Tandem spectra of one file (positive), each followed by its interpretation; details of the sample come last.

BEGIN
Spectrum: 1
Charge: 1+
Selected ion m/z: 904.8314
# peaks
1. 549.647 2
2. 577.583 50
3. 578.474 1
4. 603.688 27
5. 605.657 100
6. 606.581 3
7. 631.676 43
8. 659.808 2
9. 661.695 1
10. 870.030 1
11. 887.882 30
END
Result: Tentative composition C57H110NO6+. It comes off at 1734 s.

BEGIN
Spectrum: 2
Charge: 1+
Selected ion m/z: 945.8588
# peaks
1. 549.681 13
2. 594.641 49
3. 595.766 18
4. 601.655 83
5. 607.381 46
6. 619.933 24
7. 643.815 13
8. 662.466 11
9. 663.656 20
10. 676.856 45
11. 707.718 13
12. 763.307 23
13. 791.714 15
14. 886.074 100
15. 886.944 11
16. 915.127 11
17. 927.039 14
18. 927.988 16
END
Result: Tentative composition C59H113N2O6+. This ion alone may not settle the call. It comes off at 1740 s.

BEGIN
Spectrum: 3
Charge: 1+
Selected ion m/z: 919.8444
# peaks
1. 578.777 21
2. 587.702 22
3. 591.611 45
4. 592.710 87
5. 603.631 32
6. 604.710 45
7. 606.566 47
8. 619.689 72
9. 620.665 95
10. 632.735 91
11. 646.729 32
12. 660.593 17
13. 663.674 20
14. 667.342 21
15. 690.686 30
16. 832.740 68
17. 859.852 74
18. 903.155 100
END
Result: Tentative composition C57H111N2O6+. This ion alone may not settle the call. It comes off at 1752 s.

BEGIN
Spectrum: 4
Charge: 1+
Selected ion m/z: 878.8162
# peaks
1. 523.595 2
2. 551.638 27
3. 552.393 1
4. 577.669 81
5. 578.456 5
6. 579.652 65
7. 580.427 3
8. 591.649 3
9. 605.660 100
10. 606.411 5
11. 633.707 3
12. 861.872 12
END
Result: Composition C55H108NO6+; not identified further. A better scan would help confirm this. It comes off at 1737 s.

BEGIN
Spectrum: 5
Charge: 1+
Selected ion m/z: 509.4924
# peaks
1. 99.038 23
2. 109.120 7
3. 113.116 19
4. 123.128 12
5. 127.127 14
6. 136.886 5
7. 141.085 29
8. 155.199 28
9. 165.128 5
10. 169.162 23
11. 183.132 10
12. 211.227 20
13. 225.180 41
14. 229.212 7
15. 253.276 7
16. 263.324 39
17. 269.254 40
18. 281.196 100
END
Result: Tentative composition C33H65O3+. A better scan would help confirm this. Much of the strong signal is not assigned to this ion. It comes off at 1730 s.

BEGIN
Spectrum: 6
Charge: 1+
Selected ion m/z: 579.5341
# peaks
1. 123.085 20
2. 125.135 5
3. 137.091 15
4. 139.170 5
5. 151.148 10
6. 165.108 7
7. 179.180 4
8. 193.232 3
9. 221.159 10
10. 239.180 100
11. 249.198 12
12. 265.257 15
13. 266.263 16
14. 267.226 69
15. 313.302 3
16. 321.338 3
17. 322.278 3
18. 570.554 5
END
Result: Composition C37H71O4+; not identified further. A better scan would help confirm this. It comes off at 1748 s.

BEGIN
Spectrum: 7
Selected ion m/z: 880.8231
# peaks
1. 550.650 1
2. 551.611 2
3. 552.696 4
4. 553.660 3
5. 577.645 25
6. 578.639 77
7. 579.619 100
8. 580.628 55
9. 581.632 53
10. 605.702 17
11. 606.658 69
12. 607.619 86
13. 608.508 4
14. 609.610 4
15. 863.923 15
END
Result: Tentative composition C55H108NO6+. The selected precursor is its M+2 isotope peak. It comes off at 1749 s.

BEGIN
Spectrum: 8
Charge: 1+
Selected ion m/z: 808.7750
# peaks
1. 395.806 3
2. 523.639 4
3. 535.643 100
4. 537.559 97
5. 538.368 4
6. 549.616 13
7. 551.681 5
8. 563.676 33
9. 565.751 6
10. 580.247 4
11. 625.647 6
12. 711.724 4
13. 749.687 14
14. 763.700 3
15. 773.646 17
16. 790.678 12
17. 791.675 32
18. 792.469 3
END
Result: Tentative composition C51H102NO5+. It comes off at 1738 s.

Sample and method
Source: Homo sapiens
Instrument: LTQ Orbitrap Velos
Genotype: empty vector control
Strain: HEK293T cell line
Material: cultured cells (lipid extract)
Method: positive ion mode lipidomics, LC-MS/MS
Dataset: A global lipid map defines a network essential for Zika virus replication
